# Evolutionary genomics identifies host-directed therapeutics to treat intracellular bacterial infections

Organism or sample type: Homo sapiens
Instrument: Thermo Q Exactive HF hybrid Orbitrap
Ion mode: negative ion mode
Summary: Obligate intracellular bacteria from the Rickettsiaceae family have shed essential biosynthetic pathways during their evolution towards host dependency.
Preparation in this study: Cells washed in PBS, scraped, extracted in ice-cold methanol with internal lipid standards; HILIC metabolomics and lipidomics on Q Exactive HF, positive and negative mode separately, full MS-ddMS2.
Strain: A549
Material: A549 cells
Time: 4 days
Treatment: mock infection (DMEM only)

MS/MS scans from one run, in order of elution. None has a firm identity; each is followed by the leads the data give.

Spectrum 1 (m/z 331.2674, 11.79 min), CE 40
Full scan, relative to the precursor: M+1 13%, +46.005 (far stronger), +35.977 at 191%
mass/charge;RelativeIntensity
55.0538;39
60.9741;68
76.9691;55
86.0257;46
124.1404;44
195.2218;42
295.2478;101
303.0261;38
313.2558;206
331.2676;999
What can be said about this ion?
Tentative composition C19H39O2S-. A better scan would help confirm this.

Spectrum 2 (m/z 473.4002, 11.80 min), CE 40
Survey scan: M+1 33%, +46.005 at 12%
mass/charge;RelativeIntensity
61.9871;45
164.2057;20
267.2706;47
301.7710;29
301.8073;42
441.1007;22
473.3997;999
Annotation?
Tentative composition C31H53O3-. A better scan would help confirm this.

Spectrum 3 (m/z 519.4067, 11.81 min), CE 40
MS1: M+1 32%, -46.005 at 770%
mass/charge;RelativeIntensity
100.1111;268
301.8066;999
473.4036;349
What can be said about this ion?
Tentative composition C32H55O5-.

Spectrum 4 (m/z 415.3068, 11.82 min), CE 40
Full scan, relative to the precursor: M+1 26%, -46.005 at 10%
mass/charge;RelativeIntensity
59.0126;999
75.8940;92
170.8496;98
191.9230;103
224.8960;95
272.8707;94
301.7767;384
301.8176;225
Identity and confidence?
Tentative composition C23H43O6-. A better scan would help confirm this.

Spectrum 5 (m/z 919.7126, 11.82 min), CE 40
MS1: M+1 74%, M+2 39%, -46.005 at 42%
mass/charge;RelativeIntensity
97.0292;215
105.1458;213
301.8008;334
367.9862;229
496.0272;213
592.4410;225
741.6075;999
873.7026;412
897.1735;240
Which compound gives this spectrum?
Neutral losses: CH2O2 to 873.7026. No formula scored well. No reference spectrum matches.

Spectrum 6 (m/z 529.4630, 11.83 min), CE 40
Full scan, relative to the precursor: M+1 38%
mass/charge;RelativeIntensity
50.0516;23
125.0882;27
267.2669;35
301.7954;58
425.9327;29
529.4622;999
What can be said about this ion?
Tentative composition C35H61O3-. A better scan would help confirm this.

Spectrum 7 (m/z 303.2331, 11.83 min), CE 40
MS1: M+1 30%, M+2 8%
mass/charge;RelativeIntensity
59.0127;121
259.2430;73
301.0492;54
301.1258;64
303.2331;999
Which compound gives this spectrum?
Tentative composition C20H31O2-. A better scan would help confirm this.

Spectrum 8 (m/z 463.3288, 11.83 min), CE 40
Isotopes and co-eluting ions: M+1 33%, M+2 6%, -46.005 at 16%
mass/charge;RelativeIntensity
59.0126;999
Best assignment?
Tentative composition C24H47O8-. A better scan would help confirm this.

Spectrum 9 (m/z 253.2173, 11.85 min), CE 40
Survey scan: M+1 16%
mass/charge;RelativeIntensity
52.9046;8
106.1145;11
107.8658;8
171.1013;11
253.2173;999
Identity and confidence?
Ion formula C16H29O2-; adduct and structure open. A better scan would help confirm this.

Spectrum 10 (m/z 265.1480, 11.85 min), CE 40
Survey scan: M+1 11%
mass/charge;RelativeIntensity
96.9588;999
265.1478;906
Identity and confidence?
Tentative composition C12H25O4S-.

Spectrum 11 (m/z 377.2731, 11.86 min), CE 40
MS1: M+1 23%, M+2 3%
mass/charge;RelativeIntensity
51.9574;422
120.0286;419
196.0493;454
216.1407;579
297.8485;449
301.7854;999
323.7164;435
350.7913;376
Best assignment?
Tentative composition C20H41O4S-. Another ion of the same compound would help confirm this. Much of the strong signal is not assigned to this ion.

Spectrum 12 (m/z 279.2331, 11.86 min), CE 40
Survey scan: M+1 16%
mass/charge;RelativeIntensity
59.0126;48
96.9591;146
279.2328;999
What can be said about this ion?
Ion formula C18H31O2-; adduct and structure open. A better scan would help confirm this.

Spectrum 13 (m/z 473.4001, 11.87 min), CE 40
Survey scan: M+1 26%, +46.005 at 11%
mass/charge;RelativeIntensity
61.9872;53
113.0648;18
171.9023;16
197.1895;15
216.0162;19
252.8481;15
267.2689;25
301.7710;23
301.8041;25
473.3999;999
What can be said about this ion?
Tentative composition C31H53O3-. A better scan would help confirm this.

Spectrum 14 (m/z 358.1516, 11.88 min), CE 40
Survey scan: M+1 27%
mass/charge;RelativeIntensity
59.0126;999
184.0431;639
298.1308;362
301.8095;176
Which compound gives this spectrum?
Tentative composition C16H24NO8-.

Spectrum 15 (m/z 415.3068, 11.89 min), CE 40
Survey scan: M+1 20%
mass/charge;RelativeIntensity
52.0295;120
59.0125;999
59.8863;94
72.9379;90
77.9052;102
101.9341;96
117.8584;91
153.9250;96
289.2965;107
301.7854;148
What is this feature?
Tentative composition C23H43O6-. A better scan would help confirm this.
